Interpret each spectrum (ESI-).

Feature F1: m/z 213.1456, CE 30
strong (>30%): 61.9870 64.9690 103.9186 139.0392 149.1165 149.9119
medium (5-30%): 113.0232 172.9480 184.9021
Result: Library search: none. No confident formula. Small ions: 149.1165 C7H17O3-. tR 2.5 min.

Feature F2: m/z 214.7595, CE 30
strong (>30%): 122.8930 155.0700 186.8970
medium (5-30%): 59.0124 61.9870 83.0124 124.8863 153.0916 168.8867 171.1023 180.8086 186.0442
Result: Reads as inorganic or metal-containing ion. Estimated probability 0.80. tR 2.9 min.

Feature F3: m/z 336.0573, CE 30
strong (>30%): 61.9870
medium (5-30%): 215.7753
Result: Reads as inorganic or metal-containing ion. Estimated probability 0.65. tR 2.9 min.

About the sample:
Species: Arabidopsis thaliana
MS platform: Thermo Q Exactive HF hybrid Orbitrap
Material: plant tissue
Method: HILIC amide, negative mode
Study: Arabidopsis Nit1 knockout metabolomics
